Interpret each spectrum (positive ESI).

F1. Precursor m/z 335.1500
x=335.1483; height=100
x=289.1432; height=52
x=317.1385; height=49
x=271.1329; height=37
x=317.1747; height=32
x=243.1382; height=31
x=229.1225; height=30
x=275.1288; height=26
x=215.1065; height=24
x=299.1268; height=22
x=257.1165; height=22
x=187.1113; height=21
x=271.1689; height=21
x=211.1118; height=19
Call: Likely formula C18H22O6 ([M+H]+, ion C18H23O6+). Estimated probability 0.74. Eluted at 367 s.
Annotated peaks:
  m/z 187.1113 C13H15O+ loss of C5H8O5
  m/z 211.1118 C15H15O+ loss of C3H8O5
  m/z 215.1065 C14H15O2+ loss of C4H8O4
  m/z 229.1225 C15H17O2+ loss of C3H6O4
  m/z 243.1382 C16H19O2+ loss of C2H4O4
  m/z 257.1165 C16H17O3+ loss of C2H6O3
  m/z 271.1329 C17H19O3+ loss of CH2O2 + H2O
  m/z 275.1288 C16H19O4+ loss of C2H4O2
  m/z 289.1432 C17H21O4+ loss of CH2O2
  m/z 299.1268 C18H19O4+ loss of 2 H2O
  m/z 317.1385 C18H21O5+ loss of H2O
  m/z 335.1483 precursor

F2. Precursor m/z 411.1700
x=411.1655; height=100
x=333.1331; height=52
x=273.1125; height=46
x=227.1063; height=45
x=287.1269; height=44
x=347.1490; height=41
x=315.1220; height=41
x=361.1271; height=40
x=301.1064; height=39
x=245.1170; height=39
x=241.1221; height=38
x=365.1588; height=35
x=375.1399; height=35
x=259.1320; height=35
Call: Likely calcium adduct ion: CaC16H34NO6Cl+. Estimated probability 0.74. Eluted at 368 s.

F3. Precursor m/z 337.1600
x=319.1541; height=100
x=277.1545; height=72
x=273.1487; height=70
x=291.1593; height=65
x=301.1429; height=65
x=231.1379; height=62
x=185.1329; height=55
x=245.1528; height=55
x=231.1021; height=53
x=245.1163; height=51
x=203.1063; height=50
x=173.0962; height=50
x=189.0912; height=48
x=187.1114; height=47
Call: Likely calcium adduct ion: CaC13H31NO4S+. Estimated probability 0.70. Eluted at 377 s.

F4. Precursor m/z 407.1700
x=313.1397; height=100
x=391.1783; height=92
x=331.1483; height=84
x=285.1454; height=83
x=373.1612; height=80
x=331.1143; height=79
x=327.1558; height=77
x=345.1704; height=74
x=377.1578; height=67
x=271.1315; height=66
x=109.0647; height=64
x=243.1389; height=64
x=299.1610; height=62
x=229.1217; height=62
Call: The ion is C21H27O8+. This scan alone may not settle the call. Eluted at 373 s.

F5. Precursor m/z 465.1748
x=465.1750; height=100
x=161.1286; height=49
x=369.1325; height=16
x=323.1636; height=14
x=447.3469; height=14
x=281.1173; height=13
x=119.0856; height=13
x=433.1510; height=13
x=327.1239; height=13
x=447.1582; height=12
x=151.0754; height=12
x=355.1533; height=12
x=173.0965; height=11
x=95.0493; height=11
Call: Ion formula probably C23H29O10+. Estimated probability 0.62. Eluted at 373 s.
Annotated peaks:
  m/z 95.0493 C6H7O+
  m/z 119.0856 C9H11+
  m/z 151.0754 C9H11O2+
  m/z 173.0965 C12H13O+
  m/z 281.1173 C18H17O3+ loss of C5H12O7
  m/z 323.1636 C21H23O3+ loss of C2H6O7
  m/z 327.1239 C19H19O5+ loss of C4H10O5
  m/z 355.1533 C21H23O5+ loss of C2H6O5
  m/z 369.1325 C21H21O6+ loss of C2H8O4
  m/z 433.1510 C22H25O9+ loss of CH4O
  m/z 465.1750 precursor

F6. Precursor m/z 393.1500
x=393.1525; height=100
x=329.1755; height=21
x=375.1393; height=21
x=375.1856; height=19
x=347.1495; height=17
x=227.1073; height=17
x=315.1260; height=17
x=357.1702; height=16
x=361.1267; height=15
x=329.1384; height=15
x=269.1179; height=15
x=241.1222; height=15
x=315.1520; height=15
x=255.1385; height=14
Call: Likely calcium adduct ion: CaC15H31NO6S+. Estimated probability 0.73. Eluted at 376 s.

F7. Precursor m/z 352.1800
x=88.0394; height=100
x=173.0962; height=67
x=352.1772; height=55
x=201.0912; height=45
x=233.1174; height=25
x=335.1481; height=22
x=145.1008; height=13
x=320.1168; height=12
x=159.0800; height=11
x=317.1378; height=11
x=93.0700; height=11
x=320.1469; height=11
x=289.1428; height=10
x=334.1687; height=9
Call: Likely calcium adduct ion: CaC17H30NO4+. Estimated probability 0.68. Eluted at 371 s.

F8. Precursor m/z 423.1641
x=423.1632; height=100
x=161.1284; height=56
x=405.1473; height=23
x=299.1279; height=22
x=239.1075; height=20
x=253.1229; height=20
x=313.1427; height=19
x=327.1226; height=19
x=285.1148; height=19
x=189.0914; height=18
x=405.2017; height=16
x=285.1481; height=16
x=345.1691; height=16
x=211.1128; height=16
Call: Ion formula probably C21H27O9+. Estimated probability 0.58. Eluted at 375 s.
Annotated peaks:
  m/z 189.0914 C12H13O2+
  m/z 239.1075 C16H15O2+ loss of C5H12O7
  m/z 253.1229 C17H17O2+ loss of C4H10O7
  m/z 285.1481 C18H21O3+ loss of C3H6O6
  m/z 299.1279 C18H19O4+ loss of C3H8O5
  m/z 313.1427 C19H21O4+ loss of C2H6O5
  m/z 327.1226 C19H19O5+ loss of C2H8O4
  m/z 345.1691 C20H25O5+ loss of CH2O4
  m/z 423.1632 precursor

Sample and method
Source given for the study: environmental samples
Acquired on: Q Exactive
Study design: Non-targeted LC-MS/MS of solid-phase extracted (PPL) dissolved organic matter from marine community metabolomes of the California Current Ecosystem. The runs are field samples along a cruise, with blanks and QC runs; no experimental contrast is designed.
Latitude and longitude as deposited: 34.85 N, 121.55 W
Method: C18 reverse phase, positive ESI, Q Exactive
Material: seawater dissolved organic matter
Extract: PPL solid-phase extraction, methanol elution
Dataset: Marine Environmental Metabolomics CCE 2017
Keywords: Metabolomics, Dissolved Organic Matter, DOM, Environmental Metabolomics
